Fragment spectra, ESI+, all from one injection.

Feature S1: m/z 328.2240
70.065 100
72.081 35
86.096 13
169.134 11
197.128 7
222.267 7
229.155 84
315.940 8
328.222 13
Tentatively Diprotin B, CC(C)CC(NC(=O)C1CCCN1C(=O)C(N)C(C)C)C(=O)O or a related isomer (C16H29N3O4, [M+H]+). Class: Carboxylic acids and derivatives. Observed at 142 s.
Peaks:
- m/z 328.222 precursor
- m/z 229.155 C11H21N2O3+ loss of C5H9NO
- m/z 197.128 C10H17N2O2+
- m/z 169.134 C9H17N2O+
- m/z 86.096 C5H12N+
- m/z 72.081 C4H10N+
- m/z 70.065 C4H8N+
Ranked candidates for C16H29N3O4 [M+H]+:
- Diprotin B, CC(C)CC(NC(=O)C1CCCN1C(=O)C(N)C(C)C)C(=O)O 0.30
- CCC(C)C(NC(=O)C1CCCN1C(=O)C(N)C(C)C)C(=O)O 0.11
- something else 0.59

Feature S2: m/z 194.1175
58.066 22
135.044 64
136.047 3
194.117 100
[M]+ of C11H16NO2; best candidate, uncertain: (4-carboxyphenyl)methyl-trimethylazanium, C[N+](C)(C)Cc1ccc(C(=O)O)cc1. Observed at 143 s.
Peaks:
- m/z 194.117 precursor
- m/z 135.044 C8H7O2+ loss of C3H9N
- m/z 58.066 C3H8N+
Ranked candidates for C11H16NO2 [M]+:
- (4-carboxyphenyl)methyl-trimethylazanium, C[N+](C)(C)Cc1ccc(C(=O)O)cc1 0.58
- (3-carboxyphenyl)methyl-trimethylazanium, C[N+](C)(C)Cc1cccc(C(=O)O)c1 0.06
- something else 0.36

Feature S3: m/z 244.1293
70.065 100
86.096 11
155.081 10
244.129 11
Tentatively Pro-Gly-Ala, CC(NC(=O)CNC(=O)C1CCCN1)C(=O)O or a related isomer (C10H17N3O4, [M+H]+). Class: Carboxylic acids and derivatives. Observed at 145 s.
Peaks:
- m/z 244.129 precursor
- m/z 155.081 C7H11N2O2+ loss of C3H7NO2
- m/z 86.096 C5H12N+
- m/z 70.065 C4H8N+
Ranked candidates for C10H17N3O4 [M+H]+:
- Pro-Gly-Ala, CC(NC(=O)CNC(=O)C1CCCN1)C(=O)O 0.44
- something else 0.56

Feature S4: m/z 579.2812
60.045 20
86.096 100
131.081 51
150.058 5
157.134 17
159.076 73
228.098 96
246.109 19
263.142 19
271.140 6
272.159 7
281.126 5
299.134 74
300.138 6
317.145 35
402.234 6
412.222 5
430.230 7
Ion C23H43N6O9S+, likely [M+H]+ of C23H42N6O9S; structure open. Class: Polypeptides. Observed at 145 s.
Peaks:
- m/z 430.230 C18H32N5O7+
- m/z 412.222 C15H34N5O6S+
- m/z 317.145 C12H21N4O6+
- m/z 246.109 C9H16N3O5+
- m/z 228.098 C9H14N3O4+
- m/z 159.076 C6H11N2O3+
- m/z 157.134 C8H17N2O+
- m/z 150.058 C5H12NO2S+
- m/z 131.081 C5H11N2O2+
- m/z 86.096 C5H12N+
- m/z 60.045 C2H6NO+

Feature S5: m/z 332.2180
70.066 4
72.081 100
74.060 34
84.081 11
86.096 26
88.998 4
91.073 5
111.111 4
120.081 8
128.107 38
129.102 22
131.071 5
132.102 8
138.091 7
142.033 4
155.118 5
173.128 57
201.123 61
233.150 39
Ion C15H30N3O5+, likely [M+H]+ of C15H29N3O5; structure open. Class: Polypeptides. Observed at 145 s.
Peaks:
- m/z 233.150 C10H21N2O4+ loss of C5H9NO
- m/z 201.123 C9H17N2O3+
- m/z 173.128 C8H17N2O2+
- m/z 155.118 C8H15N2O+
- m/z 138.091 C8H12NO+
- m/z 132.102 C6H14NO2+
- m/z 131.071 C6H11O3+
- m/z 129.102 C6H13N2O+
- m/z 128.107 C7H14NO+
- m/z 120.081 C8H10N+
- m/z 86.096 C5H12N+
- m/z 84.081 C5H10N+
- m/z 74.060 C3H8NO+
- m/z 72.081 C4H10N+
- m/z 70.066 C4H8N+
Ranked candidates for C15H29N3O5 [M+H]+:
- Val-Thr-Leu, CC(C)CC(NC(=O)C(NC(=O)C(N)C(C)C)C(C)O)C(=O)O 0.16
- Val-Thr-Ile, CCC(C)C(NC(=O)C(NC(=O)C(N)C(C)C)C(C)O)C(=O)O 0.06
- something else 0.78

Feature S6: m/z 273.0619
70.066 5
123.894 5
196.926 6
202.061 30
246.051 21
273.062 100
Tentative composition C12H9N4O4+. This scan alone may not settle the call. Observed at 146 s.
Peaks:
- m/z 273.062 precursor
- m/z 246.051 C11H8N3O4+ loss of HCN
- m/z 202.061 C10H8N3O2+ loss of C2HNO2
Ranked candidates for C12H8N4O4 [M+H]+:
- 10-methyl-2,4-dioxobenzo[g]pteridine-7-carboxylic acid, Cn1c2nc(=O)[nH]c(=O)c-2nc2cc(C(=O)O)ccc21 0.07
- 8-methyl-2,4-dioxo-1H-benzo[g]pteridine-7-carboxylic acid, Cc1cc2nc3[nH]c(=O)[nH]c(=O)c3nc2cc1C(=O)O 0.03
- something else 0.90

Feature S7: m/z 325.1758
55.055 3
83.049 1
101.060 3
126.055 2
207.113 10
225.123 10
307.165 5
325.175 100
Tentative composition C16H25N2O5+. This scan alone may not settle the call. Observed at 147 s.
Peaks:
- m/z 325.175 precursor
- m/z 307.165 C16H23N2O4+ loss of H2O
- m/z 225.123 C11H17N2O3+
- m/z 207.113 C11H15N2O2+
- m/z 126.055 C6H8NO2+
- m/z 101.060 C5H9O2+
- m/z 83.049 C5H7O+
- m/z 55.055 C4H7+

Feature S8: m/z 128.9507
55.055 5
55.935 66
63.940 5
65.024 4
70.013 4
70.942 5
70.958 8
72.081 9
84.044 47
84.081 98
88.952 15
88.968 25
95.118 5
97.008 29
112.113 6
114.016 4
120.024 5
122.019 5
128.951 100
Reads as inorganic or metal-containing ion. Observed at 148 s.

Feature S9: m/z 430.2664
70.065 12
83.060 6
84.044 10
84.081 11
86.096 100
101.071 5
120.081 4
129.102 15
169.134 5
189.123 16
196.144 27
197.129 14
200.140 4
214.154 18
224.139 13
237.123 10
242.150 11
Ion C19H36N5O6+, likely [M+H]+ of C19H35N5O6; structure open. Observed at 148 s.
Peaks:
- m/z 242.150 C11H20N3O3+
- m/z 237.123 C12H17N2O3+
- m/z 224.139 C11H18N3O2+
- m/z 214.154 C10H20N3O2+
- m/z 200.140 C9H18N3O2+
- m/z 197.129 C10H17N2O2+
- m/z 196.144 C10H18N3O+
- m/z 189.123 C8H17N2O3+
- m/z 169.134 C9H17N2O+
- m/z 129.102 C6H13N2O+
- m/z 120.081 C8H10N+
- m/z 101.071 C4H9N2O+
- m/z 86.096 C5H12N+
- m/z 84.081 C5H10N+
- m/z 84.044 C4H6NO+
- m/z 83.060 C4H7N2+
- m/z 70.065 C4H8N+
Ranked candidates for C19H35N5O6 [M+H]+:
- CC(C)CC(NC(=O)C(N)CCC(N)=O)C(=O)NC(CC(C)C)C(=O)NCC(=O)O 0.17
- something else 0.83

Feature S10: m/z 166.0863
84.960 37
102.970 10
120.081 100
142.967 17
Likely Phenylalanine, NC(Cc1ccccc1)C(=O)O (C9H11NO2, [M+H]+). This scan alone may not settle the call. Observed at 149 s.
Peaks:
- m/z 120.081 C8H10N+ phenylalanine immonium
Ranked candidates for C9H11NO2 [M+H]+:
- Phenylalanine, NC(Cc1ccccc1)C(=O)O 0.81
- something else 0.19

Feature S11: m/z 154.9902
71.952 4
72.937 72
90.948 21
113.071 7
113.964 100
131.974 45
Reads as inorganic or metal-containing ion. Observed at 155 s.

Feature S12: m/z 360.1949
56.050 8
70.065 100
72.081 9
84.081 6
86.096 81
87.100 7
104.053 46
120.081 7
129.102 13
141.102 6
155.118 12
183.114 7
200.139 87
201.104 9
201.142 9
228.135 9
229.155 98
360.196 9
Tentatively Met-Pro-Ile, CCC(C)C(NC(=O)C1CCCN1C(=O)C(N)CCSC)C(=O)O or a related isomer (C16H29N3O4S, [M+H]+). Observed at 158 s.
Peaks:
- m/z 360.196 precursor
- m/z 229.155 C11H21N2O3+
- m/z 228.135 C10H18N3O3+
- m/z 200.139 C9H18N3O2+
- m/z 183.114 C9H15N2O2+
- m/z 155.118 C8H15N2O+
- m/z 141.102 C7H13N2O+
- m/z 129.102 C6H13N2O+
- m/z 120.081 C8H10N+
- m/z 104.053 C4H10NS+
- m/z 86.096 C5H12N+
- m/z 84.081 C5H10N+
- m/z 72.081 C4H10N+
- m/z 70.065 C4H8N+
- m/z 56.050 C3H6N+
Ranked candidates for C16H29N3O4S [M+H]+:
- Met-Pro-Ile, CCC(C)C(NC(=O)C1CCCN1C(=O)C(N)CCSC)C(=O)O 0.23
- something else 0.77

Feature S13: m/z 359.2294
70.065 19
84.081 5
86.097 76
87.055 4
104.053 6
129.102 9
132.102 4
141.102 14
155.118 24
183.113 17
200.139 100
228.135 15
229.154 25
Tentatively Asn-Ile-Leu, CCC(C)C(NC(=O)C(N)CC(N)=O)C(=O)NC(CC(C)C)C(=O)O or a related isomer (C16H30N4O5, [M+H]+). Class: Polypeptides. Observed at 159 s.
Peaks:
- m/z 229.154 C11H21N2O3+
- m/z 228.135 C10H18N3O3+
- m/z 200.139 C9H18N3O2+
- m/z 183.113 C9H15N2O2+
- m/z 155.118 C8H15N2O+
- m/z 141.102 C7H13N2O+
- m/z 132.102 C6H14NO2+
- m/z 129.102 C6H13N2O+
- m/z 87.055 C3H7N2O+
- m/z 86.097 C5H12N+
- m/z 84.081 C5H10N+
- m/z 70.065 C4H8N+

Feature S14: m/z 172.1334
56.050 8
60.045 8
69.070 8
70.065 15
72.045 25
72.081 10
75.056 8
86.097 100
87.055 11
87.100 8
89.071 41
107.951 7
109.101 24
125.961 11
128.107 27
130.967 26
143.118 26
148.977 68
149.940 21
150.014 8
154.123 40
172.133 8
Ion C9H18NO2+, likely [M+H]+ of C9H17NO2; structure open. Observed at 160 s.
Peaks:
- m/z 172.133 precursor
- m/z 154.123 C9H16NO+ loss of H2O
- m/z 128.107 C7H14NO+ loss of C2H4O
- m/z 109.101 C8H13+ loss of CH5NO2
- m/z 86.097 C5H12N+ loss of C4H6O2
- m/z 72.081 C4H10N+
- m/z 72.045 C3H6NO+
- m/z 70.065 C4H8N+
- m/z 69.070 C5H9+
- m/z 60.045 C2H6NO+
- m/z 56.050 C3H6N+

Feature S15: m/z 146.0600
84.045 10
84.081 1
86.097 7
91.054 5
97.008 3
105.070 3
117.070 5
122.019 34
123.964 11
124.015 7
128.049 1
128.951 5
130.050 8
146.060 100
Composition C9H8NO+; not identified further. Observed at 161 s.

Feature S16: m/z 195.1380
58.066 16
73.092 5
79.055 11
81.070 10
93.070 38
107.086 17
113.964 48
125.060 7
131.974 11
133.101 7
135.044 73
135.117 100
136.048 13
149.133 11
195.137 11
Ion C12H19O2+, likely [M+H]+ of C12H18O2; structure open. Observed at 162 s.
Peaks:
- m/z 195.137 precursor
- m/z 149.133 C11H17+ loss of CH2O2
- m/z 135.117 C10H15+ loss of C2H4O2
- m/z 133.101 C10H13+ loss of C2H6O2
- m/z 125.060 C7H9O2+ loss of C5H10
- m/z 107.086 C8H11+ loss of C4H8O2
- m/z 93.070 C7H9+
- m/z 81.070 C6H9+
- m/z 79.055 C6H7+
Ranked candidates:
- C=C(C)C1CC=C(C)C(OC(C)=O)C1 as [M+H]+ 0.34
- cucurbic acid, CCC=CCC1C(O)CCC1CC(=O)O as [M+H-H2O]+ 0.04
- something else 0.62

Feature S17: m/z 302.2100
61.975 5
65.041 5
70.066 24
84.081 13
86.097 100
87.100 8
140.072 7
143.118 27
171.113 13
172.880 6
Low-mass fragments fit 86.097 C5H12N+, 84.081 C5H10N+, 70.066 C4H8N+. Often a marker: 86.097 (leucine or isoleucine immonium), 70.066 (proline immonium); isomers are possible. Formula candidates: C19H28NO2+, score 0.22. Observed at 163 s.

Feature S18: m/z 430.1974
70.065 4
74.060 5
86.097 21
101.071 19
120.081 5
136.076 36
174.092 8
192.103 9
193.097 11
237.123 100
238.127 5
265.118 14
[M+H]+ of C22H27N3O6; probably Thr-Tyr-Phe, CC(O)C(N)C(=O)NC(Cc1ccc(O)cc1)C(=O)NC(Cc1ccccc1)C(=O)O or a near isomer. Observed at 163 s.
Peaks:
- m/z 265.118 C13H17N2O4+
- m/z 237.123 C12H17N2O3+
- m/z 193.097 C10H13N2O2+
- m/z 192.103 C11H14NO2+
- m/z 174.092 C11H12NO+
- m/z 136.076 C8H10NO+
- m/z 120.081 C8H10N+
- m/z 101.071 C4H9N2O+
- m/z 86.097 C5H12N+
- m/z 74.060 C3H8NO+
- m/z 70.065 C4H8N+
Ranked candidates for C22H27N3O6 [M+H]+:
- Thr-Tyr-Phe, CC(O)C(N)C(=O)NC(Cc1ccc(O)cc1)C(=O)NC(Cc1ccccc1)C(=O)O 0.74
- something else 0.26

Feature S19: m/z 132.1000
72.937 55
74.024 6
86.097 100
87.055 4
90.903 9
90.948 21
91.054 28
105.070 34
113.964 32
Ion C6H14NO2+, likely [M+H]+ of C6H13NO2; structure open. Some main peaks are unassigned, so the spectrum may be mixed. Observed at 164 s.

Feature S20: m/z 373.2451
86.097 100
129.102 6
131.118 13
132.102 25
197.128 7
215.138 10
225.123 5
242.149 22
Tentatively Gln-Leu-Ile, CCC(C)C(NC(=O)C(CC(C)C)NC(=O)C(N)CCC(N)=O)C(=O)O or a related isomer (C17H32N4O5, [M+H]+). Observed at 164 s.
Peaks:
- m/z 242.149 C11H20N3O3+
- m/z 225.123 C11H17N2O3+
- m/z 215.138 C10H19N2O3+
- m/z 197.128 C10H17N2O2+
- m/z 132.102 C6H14NO2+
- m/z 131.118 C6H15N2O+
- m/z 129.102 C6H13N2O+
- m/z 86.097 C5H12N+

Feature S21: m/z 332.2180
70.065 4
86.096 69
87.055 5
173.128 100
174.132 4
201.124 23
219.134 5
Tentatively Ser-Ile-Leu, CCC(C)C(NC(=O)C(N)CO)C(=O)NC(CC(C)C)C(=O)O or a related isomer (C15H29N3O5, [M+H]+). Observed at 165 s.
Peaks:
- m/z 219.134 C9H19N2O4+
- m/z 201.124 C9H17N2O3+
- m/z 173.128 C8H17N2O2+
- m/z 87.055 C3H7N2O+
- m/z 86.096 C5H12N+
- m/z 70.065 C4H8N+
Ranked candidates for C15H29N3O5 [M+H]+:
- Ser-Ile-Ile, CCC(C)C(NC(=O)C(NC(=O)C(N)CO)C(C)CC)C(=O)O 0.16
- Ser-Ile-Leu, CCC(C)C(NC(=O)C(N)CO)C(=O)NC(CC(C)C)C(=O)O 0.10
- Ser-Leu-Leu, CC(C)CC(NC(=O)C(CC(C)C)NC(=O)C(N)CO)C(=O)O 0.04
- Ser-Leu-Ile, CCC(C)C(NC(=O)C(CC(C)C)NC(=O)C(N)CO)C(=O)O 0.04
- something else 0.66

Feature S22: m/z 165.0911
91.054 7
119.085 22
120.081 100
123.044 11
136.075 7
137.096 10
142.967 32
Neutral losses: CO to 137.096, C3H6 to 123.044, CH2O2 to 119.085. Low-mass fragments fit 137.096 C9H13O+, 136.075 C8H10NO+, 123.044 C7H7O2+, 120.081 C8H10N+, 119.085 C9H11+, 91.054 C7H7+. Often a marker: 120.081 (phenylalanine immonium); isomers are possible. Observed at 166 s.

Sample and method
Organism: Rattus
Instrument: Q Exactive
Study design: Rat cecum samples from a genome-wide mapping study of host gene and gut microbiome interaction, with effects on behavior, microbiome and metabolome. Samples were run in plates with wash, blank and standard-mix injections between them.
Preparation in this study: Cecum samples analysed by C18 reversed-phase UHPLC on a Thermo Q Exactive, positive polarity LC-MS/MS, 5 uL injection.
Material: cecum
Method: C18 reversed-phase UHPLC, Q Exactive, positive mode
Title: SEED - Rat Cecum
Keywords: SEED, CMI, rat, cecum
